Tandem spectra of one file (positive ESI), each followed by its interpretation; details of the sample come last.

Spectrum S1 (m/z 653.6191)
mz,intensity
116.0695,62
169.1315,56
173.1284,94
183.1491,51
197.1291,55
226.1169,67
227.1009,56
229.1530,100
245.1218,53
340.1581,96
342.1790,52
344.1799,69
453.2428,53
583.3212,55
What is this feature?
Small ions: 116.0695 C5H10NO2+. Ranked ion formulas (unconfirmed): C40H81N2O4+ (score 0.31, explains 72%). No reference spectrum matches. Retention 276 s.

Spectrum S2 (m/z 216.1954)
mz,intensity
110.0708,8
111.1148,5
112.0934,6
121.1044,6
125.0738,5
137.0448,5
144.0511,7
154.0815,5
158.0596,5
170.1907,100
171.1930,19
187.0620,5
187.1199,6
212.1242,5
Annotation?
C12H26NO2+; most likely C12H25NO2 as [M+H]+. No structure assigned. Class: Carboxylic acids and derivatives. Retention 280 s.
Ranked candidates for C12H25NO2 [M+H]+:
2-aminododecanoic acid, CCCCCCCCCCC(N)C(=O)O: 0.21
other: 0.79
Peak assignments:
170.1907 = C11H24N+ loss of CH2O2

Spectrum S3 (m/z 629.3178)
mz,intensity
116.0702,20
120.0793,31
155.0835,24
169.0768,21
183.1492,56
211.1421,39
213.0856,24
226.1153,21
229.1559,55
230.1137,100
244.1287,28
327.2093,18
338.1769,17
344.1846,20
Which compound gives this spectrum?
Small ions: 116.0702 C5H10NO2+. Formula: undetermined. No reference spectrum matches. Retention 291 s.

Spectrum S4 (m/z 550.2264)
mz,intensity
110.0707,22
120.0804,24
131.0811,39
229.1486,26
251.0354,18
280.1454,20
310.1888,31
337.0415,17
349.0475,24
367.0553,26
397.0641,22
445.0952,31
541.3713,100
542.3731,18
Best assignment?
Formula: undetermined. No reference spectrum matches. Retention 293 s.

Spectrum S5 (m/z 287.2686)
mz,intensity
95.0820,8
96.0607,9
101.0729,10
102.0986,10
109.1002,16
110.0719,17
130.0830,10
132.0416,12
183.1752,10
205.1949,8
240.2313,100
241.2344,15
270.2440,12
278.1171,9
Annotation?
Best ion formula, uncertain: C16H35N2O2+. Retention 306 s.
Ranked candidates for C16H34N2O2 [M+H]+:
N-[3-[hydroxy(methyl)amino]propyl]dodecanamide, CCCCCCCCCCCC(=O)NCCCN(C)O: 0.14
other: 0.86
Peak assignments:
101.0729 = C4H9N2O+
109.1002 = C8H13+
183.1752 = C12H23O+
205.1949 = C15H25+ loss of CH10N2O2
240.2313 = C15H30NO+ loss of CH5NO
270.2440 = C16H32NO2+ loss of NH3

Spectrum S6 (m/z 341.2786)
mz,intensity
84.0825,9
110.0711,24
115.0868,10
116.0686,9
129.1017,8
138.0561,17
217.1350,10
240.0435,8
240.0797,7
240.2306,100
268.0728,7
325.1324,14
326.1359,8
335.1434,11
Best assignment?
Small ions: 115.0868 C5H11N2O+, 84.0825 C5H10N+. Ranked ion formulas (unconfirmed): C19H37N2O3+ (score 0.30, explains 45%). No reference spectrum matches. Retention 314 s.

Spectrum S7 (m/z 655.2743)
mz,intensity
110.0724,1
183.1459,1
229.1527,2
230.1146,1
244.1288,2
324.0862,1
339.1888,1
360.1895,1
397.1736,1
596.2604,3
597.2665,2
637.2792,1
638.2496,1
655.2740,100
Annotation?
Neutral losses: NH3 to 638.2496. Formula: undetermined. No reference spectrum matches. Retention 315 s.

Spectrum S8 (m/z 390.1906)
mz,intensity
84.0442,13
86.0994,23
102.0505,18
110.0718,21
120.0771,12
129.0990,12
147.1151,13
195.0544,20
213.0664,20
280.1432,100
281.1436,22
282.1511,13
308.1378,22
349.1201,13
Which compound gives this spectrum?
Best ion formula, uncertain: C16H28N3O8+. The call may need more than this one scan. Retention 317 s.
Ranked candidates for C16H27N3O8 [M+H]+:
Glu-Glu-Leu, CC(C)CC(NC(=O)C(CCC(=O)O)NC(=O)C(N)CCC(=O)O)C(=O)O: 0.16
Glu-Glu-Ile, CCC(C)C(NC(=O)C(CCC(=O)O)NC(=O)C(N)CCC(=O)O)C(=O)O: 0.03
other: 0.81
Peak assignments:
84.0442 = C4H6NO+
110.0718 = C5H8N3+
120.0771 = C3H10N3O2+
147.1151 = C11H15+
195.0544 = C12H7N2O+
213.0664 = C12H9N2O2+

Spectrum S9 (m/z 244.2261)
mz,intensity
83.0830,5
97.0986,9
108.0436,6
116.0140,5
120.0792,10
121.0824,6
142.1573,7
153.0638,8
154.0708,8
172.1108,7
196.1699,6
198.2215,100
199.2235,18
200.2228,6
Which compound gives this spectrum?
C14H30NO2+; most likely C14H29NO2 as [M+H]+. No structure assigned. Class: Carboxylic acids and derivatives. Retention 321 s.
Peak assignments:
142.1573 = C9H20N+
196.1699 = C12H22NO+ loss of C2H8O
198.2215 = C13H28N+ loss of CH2O2

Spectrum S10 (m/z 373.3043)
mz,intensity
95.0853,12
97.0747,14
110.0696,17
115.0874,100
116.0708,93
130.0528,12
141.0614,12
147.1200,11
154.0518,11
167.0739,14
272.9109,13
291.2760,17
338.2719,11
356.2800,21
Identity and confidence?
Best ion formula, uncertain: C20H41N2O4+. This scan alone may not settle the call. Retention 330 s.
Peak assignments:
95.0853 = C7H11+
97.0747 = C5H9N2+
115.0874 = C5H11N2O+
116.0708 = C5H10NO2+
154.0518 = C7H8NO3+
338.2719 = C20H36NO3+ loss of H2O + NH3
356.2800 = C20H38NO4+ loss of NH3

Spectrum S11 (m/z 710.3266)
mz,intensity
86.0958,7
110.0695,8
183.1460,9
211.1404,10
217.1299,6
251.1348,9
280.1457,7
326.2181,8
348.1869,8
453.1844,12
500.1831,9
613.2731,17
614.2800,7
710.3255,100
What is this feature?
Small ions: 86.0958 C5H12N+. Commonly read as 86.0958 (leucine or isoleucine immonium), though other structures fit. Formula: undetermined. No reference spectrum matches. Retention 335 s.

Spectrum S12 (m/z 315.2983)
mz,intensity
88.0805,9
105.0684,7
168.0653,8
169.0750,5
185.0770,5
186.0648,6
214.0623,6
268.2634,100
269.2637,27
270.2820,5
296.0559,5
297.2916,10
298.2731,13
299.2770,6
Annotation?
Neutral losses: NH3 to 298.2731. Ranked ion formulas (unconfirmed): C18H39N2O2+ (score 0.68, explains 44%). The first would be C18H38N2O2 as [M+H]+. Assuming C18H39N2O2+: assigned ions: 298.2731 C18H36NO2+, 297.2916 C18H37N2O+, 270.2820 C17H36NO+, 268.2634 C17H34NO+, 105.0684 C8H9+. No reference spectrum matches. Retention 343 s.

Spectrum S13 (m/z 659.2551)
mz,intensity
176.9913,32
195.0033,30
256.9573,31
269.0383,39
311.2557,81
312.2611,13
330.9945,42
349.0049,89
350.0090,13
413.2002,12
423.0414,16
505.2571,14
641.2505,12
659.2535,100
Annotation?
Neutral losses: H2O to 641.2505. Formula: undetermined. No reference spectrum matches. Retention 344 s.

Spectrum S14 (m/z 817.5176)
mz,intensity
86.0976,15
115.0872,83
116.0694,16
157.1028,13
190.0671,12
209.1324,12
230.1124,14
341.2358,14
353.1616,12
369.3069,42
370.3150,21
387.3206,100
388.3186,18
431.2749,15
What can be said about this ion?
Small ions: 116.0694 C5H10NO2+, 115.0872 C5H11N2O+, 86.0976 C5H12N+. Formula: undetermined. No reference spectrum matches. Retention 351 s.

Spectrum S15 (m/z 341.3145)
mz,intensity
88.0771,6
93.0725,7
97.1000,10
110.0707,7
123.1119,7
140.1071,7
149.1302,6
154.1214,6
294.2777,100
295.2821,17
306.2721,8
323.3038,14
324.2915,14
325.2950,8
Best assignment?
Best ion formula, uncertain: C20H41N2O2+. Retention 353 s.
Peak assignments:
88.0771 = C4H10NO+
97.1000 = C7H13+
140.1071 = C8H14NO+
149.1302 = C6H17N2O2+
154.1214 = C9H16NO+
294.2777 = C19H36NO+ loss of CH5NO
323.3038 = C20H39N2O+ loss of H2O
324.2915 = C20H38NO2+ loss of NH3

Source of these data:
Source given for the study: environmental samples
Mass spectrometer: maXis
Preparation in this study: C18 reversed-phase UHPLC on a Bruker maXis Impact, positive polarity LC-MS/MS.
Setting: cave
Material: bacterial isolate
Title: Cave Bacteria Metabolic Profiling
Tags: Cave Bacteria
